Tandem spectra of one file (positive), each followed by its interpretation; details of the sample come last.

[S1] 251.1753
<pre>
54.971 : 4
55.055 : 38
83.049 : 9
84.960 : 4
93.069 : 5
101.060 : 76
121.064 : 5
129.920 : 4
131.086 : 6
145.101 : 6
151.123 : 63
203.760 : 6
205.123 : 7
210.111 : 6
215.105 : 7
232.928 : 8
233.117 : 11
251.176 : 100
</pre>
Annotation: Fragments: 151.123 C9H15N2+, 101.060 C5H9O2+, 55.055 C4H7+. Ion formula probably C14H23N2O2+. It comes off at 2.6 min.

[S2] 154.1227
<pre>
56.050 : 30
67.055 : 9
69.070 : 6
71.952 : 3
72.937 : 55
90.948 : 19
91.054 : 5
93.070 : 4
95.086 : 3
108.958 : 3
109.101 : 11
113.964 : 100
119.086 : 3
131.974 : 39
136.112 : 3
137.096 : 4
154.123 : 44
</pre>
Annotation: Peaks explained: 109.101 C8H13+, 69.070 C5H9+, 67.055 C5H7+, 56.050 C3H6N+. Ion formula C9H16NO+; adduct and structure open. Some main peaks are unassigned, so the spectrum may be mixed. It comes off at 2.6 min.

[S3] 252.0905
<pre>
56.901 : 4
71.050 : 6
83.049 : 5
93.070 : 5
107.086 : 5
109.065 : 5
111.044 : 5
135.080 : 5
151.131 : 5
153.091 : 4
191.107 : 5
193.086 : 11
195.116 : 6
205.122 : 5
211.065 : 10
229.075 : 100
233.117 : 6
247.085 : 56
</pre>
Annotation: Reads as metal adduct ion. It comes off at 2.9 min.

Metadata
Organism: Rattus norvegicus
Instrument: Q Exactive
Preparation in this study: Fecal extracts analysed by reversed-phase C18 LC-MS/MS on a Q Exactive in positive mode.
Setting: chronic disruption of rhythms
Treatment: control diet
Material: feces
Project: ONR Primary - Rat - fecal
Keywords: ONR, Stool, metabolomics, sleep, GNPS
